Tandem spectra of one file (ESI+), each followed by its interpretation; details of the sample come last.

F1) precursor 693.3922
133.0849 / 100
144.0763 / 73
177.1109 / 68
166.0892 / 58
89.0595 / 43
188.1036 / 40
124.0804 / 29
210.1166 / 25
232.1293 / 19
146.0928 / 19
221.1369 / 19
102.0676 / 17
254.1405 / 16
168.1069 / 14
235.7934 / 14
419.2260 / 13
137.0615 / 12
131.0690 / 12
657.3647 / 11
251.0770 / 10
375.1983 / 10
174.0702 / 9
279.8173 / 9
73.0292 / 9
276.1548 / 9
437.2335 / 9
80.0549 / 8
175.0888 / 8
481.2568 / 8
Low-mass fragments fit 144.0763 C5H10N3O2+, 133.0849 C6H13O3+, 89.0595 C4H9O2+. tR 294 s.

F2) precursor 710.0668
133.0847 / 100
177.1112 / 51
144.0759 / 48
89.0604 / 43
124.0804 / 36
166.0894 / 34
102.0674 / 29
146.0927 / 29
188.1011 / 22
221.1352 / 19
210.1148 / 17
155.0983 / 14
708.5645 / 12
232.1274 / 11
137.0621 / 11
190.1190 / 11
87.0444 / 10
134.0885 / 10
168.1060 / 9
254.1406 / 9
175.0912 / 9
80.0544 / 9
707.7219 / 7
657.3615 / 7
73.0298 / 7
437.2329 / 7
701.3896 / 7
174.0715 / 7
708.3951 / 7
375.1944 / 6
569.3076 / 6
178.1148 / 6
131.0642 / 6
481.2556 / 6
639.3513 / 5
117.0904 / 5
Low-mass fragments fit 144.0759 C5H10N3O2+, 117.0904 C6H13O2+. tR 295 s.

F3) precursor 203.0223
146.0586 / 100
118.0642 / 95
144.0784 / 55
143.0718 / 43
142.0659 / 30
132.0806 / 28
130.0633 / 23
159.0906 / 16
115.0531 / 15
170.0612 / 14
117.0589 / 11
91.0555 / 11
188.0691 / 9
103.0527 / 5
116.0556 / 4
Unassigned. tR 46 s.

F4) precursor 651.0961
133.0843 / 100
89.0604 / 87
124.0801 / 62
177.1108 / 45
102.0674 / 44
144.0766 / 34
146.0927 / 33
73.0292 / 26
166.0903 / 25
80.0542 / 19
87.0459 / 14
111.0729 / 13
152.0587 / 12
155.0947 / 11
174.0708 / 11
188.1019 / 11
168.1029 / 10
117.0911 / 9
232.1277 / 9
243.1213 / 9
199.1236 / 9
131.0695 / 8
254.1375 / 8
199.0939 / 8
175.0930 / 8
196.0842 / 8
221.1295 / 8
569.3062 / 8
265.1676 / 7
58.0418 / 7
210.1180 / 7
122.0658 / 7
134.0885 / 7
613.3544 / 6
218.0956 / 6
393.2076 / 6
Low-mass fragments fit 144.0766 C5H10N3O2+, 131.0695 C6H11O3+. tR 298 s.

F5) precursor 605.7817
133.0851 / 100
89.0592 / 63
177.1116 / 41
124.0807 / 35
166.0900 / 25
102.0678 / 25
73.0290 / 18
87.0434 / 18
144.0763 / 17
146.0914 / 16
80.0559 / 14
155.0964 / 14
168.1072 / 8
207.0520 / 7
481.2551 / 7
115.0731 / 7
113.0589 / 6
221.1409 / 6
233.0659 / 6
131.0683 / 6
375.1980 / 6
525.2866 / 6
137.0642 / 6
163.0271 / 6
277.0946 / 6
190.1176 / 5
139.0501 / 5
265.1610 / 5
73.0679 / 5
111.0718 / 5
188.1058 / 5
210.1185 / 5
Low-mass fragments fit 146.0914 C5H12N3O2+, 144.0763 C5H10N3O2+, 139.0501 C6H7N2O2+, 133.0851 C6H13O3+, 113.0589 C6H9O2+, 89.0592 C4H9O2+, 87.0434 C4H7O2+. tR 297 s.

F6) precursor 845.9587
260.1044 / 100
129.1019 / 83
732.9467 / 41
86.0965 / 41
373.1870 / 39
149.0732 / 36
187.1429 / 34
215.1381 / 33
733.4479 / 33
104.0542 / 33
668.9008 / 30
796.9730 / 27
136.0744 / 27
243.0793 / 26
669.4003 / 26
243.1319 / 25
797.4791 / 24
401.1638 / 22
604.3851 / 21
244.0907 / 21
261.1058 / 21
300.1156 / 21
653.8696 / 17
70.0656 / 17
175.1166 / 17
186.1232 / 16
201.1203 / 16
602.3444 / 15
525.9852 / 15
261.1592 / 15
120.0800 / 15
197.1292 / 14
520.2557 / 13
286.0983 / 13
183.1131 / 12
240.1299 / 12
Low-mass fragments fit 129.1019 C6H13N2O+, 120.0800 C8H10N+, 86.0965 C5H12N+. tR 237 s.

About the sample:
Organism or sample type: Homo sapiens
Acquired on: impact
Study design: Metabolomics of intestinal biopsies from people with inflammatory bowel disease (IBD), sampled at several time points. Runs include blanks, solvent tests, standard mixes and a pooled QC alongside the biopsy samples.
This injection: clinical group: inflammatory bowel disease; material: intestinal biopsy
Keywords: IBD, Biopsy, GNPS, metabolomics
